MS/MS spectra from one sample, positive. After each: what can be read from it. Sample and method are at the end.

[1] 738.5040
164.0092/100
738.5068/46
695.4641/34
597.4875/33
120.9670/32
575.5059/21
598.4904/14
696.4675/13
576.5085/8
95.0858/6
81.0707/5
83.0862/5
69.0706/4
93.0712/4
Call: Ion C39H74NNaO8P+, likely [M+Na]+ of C39H74NO8P; structure open. Likely class: Glycerophospholipids. A better scan would help confirm this. Estimated probability 0.89. Eluted at 1243 s.
Annotated peaks: m/z 69.0706 C5H9+; m/z 81.0707 C6H9+; m/z 83.0862 C6H11+; m/z 93.0712 C7H9+; m/z 95.0858 C7H11+; m/z 164.0092 C2H8NNaO4P+; m/z 695.4641 C37H69NaO8P+ (C2H5N lost); m/z 738.5068 C39H74NNaO8P+ (precursor)

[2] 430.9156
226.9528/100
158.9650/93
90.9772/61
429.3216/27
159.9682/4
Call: Likely inorganic or metal-containing ion. Estimated probability 0.80. Eluted at 1329 s.

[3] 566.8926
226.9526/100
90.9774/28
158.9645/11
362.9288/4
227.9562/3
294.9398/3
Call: Likely inorganic or metal-containing ion. Estimated probability 0.80. Eluted at 1330 s.

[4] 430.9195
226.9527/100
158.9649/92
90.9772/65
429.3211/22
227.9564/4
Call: Likely inorganic or metal-containing ion. A better scan would help confirm this. Estimated probability 0.56. Eluted at 1339 s.

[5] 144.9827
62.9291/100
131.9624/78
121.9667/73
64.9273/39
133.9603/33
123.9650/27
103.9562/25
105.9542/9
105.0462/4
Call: Likely inorganic or metal-containing ion. Estimated probability 0.80. Eluted at 1356 s.

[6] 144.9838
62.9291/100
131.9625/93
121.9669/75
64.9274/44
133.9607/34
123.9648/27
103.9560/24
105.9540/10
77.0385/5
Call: Likely inorganic or metal-containing ion. Estimated probability 0.80. Eluted at 1358 s.

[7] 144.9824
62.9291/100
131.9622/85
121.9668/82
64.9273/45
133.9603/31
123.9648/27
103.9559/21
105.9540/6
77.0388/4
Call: Likely inorganic or metal-containing ion. Estimated probability 0.80. Eluted at 1362 s.

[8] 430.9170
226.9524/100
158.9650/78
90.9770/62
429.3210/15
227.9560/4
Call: Likely inorganic or metal-containing ion. A better scan would help confirm this. Estimated probability 0.61. Eluted at 1367 s.

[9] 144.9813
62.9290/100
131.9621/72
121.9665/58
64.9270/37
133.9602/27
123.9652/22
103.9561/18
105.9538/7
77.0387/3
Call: Likely inorganic or metal-containing ion. Estimated probability 0.80. Eluted at 1378 s.

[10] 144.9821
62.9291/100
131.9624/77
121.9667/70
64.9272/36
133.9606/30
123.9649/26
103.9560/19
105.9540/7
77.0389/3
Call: Likely inorganic or metal-containing ion. Estimated probability 0.80. Eluted at 1381 s.

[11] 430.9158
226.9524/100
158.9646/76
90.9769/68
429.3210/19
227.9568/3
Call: Likely inorganic or metal-containing ion. A better scan would help confirm this. Estimated probability 0.74. Eluted at 1382 s.

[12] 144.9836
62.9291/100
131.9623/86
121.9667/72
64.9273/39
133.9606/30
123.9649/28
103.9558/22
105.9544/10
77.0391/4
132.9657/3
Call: Likely inorganic or metal-containing ion. Estimated probability 0.80. Eluted at 1386 s.

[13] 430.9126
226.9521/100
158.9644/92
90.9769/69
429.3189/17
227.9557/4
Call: Likely inorganic or metal-containing ion. Estimated probability 0.80. Eluted at 1387 s.

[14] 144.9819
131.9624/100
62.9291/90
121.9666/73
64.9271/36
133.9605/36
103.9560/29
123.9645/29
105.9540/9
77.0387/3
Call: Likely inorganic or metal-containing ion. Estimated probability 0.80. Eluted at 1390 s.

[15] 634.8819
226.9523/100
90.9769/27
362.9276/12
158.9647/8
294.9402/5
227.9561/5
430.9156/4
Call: Likely inorganic or metal-containing ion. Estimated probability 0.80. Eluted at 1395 s.

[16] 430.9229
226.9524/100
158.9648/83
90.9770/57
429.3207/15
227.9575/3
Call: Likely inorganic or metal-containing ion. Estimated probability 0.80. Eluted at 1400 s.

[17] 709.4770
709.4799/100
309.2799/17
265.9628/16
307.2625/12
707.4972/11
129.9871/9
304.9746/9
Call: Tentatively the lipid PA 35:2 (C38H71O8P, [M+Na]+). Estimated probability 0.63. Eluted at 1511 s.

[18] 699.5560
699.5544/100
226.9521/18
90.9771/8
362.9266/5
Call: Likely inorganic or metal-containing ion. A better scan would help confirm this. Estimated probability 0.78. Eluted at 1516 s.

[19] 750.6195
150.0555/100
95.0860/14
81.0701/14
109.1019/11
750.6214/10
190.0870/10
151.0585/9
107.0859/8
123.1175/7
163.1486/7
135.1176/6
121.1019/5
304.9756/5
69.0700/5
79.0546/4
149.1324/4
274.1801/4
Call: Small ions: 163.1486 C12H19+, 135.1176 C10H15+, 123.1175 C9H15+, 121.1019 C9H13+, 109.1019 C8H13+, 107.0859 C8H11+, 95.0860 C7H11+, 81.0701 C6H9+. Candidate ion formulas, none certain: C52H80NO2+, score 0.30. Eluted at 1604 s.

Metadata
Listed for the study as a whole: Alphaproteobacteria, Gammaproteobacteria, Epsilonproteobacteria, Rubrobacteridae
Acquired on: maXis
Preparation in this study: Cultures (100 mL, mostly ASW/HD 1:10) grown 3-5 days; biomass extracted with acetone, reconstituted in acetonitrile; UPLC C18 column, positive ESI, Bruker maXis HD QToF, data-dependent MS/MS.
Extract: acetone extract of biomass
Material: bacterial cells
Method: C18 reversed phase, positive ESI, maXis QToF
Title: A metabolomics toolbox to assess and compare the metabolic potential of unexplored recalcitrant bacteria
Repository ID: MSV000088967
